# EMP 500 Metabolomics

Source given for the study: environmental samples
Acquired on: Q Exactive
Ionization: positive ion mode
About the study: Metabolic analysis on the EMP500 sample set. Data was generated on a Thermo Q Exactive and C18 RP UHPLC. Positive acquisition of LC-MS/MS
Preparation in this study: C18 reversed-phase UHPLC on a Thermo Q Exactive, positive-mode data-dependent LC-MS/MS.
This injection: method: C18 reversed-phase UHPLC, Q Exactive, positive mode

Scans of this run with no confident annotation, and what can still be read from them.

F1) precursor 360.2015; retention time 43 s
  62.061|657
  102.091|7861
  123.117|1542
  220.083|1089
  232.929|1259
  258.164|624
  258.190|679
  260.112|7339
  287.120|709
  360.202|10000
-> Likely formula C17H29NO7 ([M+H]+, ion C17H30NO7+). A better scan would help confirm this. Confidence 0.86.
Possible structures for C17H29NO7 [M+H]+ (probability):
0.11 CC1(C)CC(OC(=O)CC(CC(=O)O)C(=O)O)CC(C)(C)N1CCO (in silico)
0.89 none of these
Annotated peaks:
62.061: C2H8NO+
102.091: C5H12NO+
123.117: C9H15+
220.083: C8H14NO6+
260.112: C11H18NO6+
360.202: C17H30NO7+ precursor

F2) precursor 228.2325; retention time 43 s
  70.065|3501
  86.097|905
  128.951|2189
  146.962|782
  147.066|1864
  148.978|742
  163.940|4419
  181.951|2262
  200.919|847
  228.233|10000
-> Tentative composition C14H30NO+. A better scan would help confirm this.

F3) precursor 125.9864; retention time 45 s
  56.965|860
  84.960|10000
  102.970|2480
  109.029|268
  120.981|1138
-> Probably not a sample metabolite as such: calcium adduct ion, CaC3H4NO2+. Confidence 0.65.

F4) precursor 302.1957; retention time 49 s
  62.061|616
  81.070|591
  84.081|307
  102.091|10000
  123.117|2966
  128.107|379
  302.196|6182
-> [M+H]+ of C15H27NO5; best candidate, uncertain: CC1(C)CC(OC(=O)CCC(=O)O)CC(C)(C)N1CCO. Confidence 0.66.
Possible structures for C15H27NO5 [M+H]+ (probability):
0.66 CC1(C)CC(OC(=O)CCC(=O)O)CC(C)(C)N1CCO
0.05 CC1(C)CC(O)CC(C)(C)N1CCOC(=O)CCC(=O)O
0.04 CCON1C(C)(C)CC(OC(=O)CCC(=O)O)CC1(C)C
0.03 CC(O)N1C(C)(C)CC(OC(=O)CCC(=O)O)CC1(C)C
0.22 none of these
Annotated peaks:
62.061: C2H8NO+
81.070: C6H9+
102.091: C5H12NO+
123.117: C9H15+
302.196: C15H28NO5+ precursor

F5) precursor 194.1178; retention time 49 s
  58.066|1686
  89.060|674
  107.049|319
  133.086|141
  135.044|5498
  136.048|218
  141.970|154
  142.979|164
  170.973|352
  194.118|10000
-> Likely formula C11H16NO2 ([M]+, ion C11H16NO2+). Confidence 0.86.
Possible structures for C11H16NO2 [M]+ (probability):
0.57 (4-carboxyphenyl)methyl-trimethylazanium, C[N+](C)(C)Cc1ccc(C(=O)O)cc1
0.06 (3-carboxyphenyl)methyl-trimethylazanium, C[N+](C)(C)Cc1cccc(C(=O)O)c1
0.37 none of these
Annotated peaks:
58.066: C3H8N+
107.049: C7H7O+ (C4H9NO lost)
135.044: C8H7O2+ (C3H9N lost)
194.118: C11H16NO2+ precursor

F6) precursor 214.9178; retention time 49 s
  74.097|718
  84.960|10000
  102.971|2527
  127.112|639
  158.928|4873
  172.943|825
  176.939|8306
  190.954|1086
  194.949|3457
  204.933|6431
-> Reads as inorganic or metal-containing ion. Confidence 0.80.

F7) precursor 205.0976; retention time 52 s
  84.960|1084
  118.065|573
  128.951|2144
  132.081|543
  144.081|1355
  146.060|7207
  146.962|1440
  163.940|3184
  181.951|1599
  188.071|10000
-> Likely Tryptophan, NC(Cc1c[nH]c2ccccc12)C(=O)O (C11H12N2O2, [M+H]+). Class: Indoles and derivatives. Confidence 0.81.
Possible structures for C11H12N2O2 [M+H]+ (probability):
0.81 Tryptophan, NC(Cc1c[nH]c2ccccc12)C(=O)O
0.19 none of these
Annotated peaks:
118.065: C8H8N+ (piece *c1c[nH]c2ccccc12)
132.081: C9H10N+ (piece *Cc1c[nH]c2ccccc12)
144.081: C10H10N+ (CH3NO2 lost)
146.060: C9H8NO+ (C2H5NO lost)
188.071: C11H10NO2+ (NH3 lost)

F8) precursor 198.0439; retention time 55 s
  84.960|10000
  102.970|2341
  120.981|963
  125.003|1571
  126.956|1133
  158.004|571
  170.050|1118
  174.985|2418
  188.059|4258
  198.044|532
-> Probably not a sample metabolite as such: calcium adduct ion, CaC7H12NO3+. Confidence 0.80.

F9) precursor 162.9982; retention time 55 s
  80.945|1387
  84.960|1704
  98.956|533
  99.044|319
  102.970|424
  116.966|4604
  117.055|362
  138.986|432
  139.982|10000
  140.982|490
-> Reads as inorganic or metal-containing ion. A better scan would help confirm this. Confidence 0.78.

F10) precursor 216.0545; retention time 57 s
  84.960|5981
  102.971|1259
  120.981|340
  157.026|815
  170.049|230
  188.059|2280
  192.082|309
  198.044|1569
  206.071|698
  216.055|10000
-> Probably not a sample metabolite as such: calcium adduct ion, CaC8H13N2ONa+. Confidence 0.62.

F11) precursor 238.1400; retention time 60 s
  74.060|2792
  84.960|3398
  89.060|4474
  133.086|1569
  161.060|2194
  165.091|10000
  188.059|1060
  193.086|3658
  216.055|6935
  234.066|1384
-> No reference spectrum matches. Formula: undetermined. Low-mass fragments fit 89.060 C4H9O2+, 74.060 C3H8NO+.

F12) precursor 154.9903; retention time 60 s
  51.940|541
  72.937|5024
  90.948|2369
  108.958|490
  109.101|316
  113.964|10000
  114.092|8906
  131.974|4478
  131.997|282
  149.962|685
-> Probably not a sample metabolite as such: iron adduct ion, FeC4H7N2O+. Confidence 0.96.

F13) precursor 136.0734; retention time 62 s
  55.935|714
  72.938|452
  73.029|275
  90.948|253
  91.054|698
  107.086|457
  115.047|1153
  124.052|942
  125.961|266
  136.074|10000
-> The ion is C6H11NNaO+. Another ion of the same compound would help confirm this.

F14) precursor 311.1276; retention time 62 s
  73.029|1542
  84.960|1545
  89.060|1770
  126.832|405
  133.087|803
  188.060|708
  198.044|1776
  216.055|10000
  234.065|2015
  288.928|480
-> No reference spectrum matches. Formula: undetermined. Low-mass fragments fit 133.087 C6H13O3+, 89.060 C4H9O2+, 73.029 C3H5O2+.

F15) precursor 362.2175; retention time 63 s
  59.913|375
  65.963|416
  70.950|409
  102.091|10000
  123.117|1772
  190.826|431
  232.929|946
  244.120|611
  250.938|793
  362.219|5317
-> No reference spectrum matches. Candidate ion formulas, none certain: C17H32NO7+, score 0.18; C18H36NO2S2+, score 0.08. Low-mass fragments fit 123.117 C9H15+.
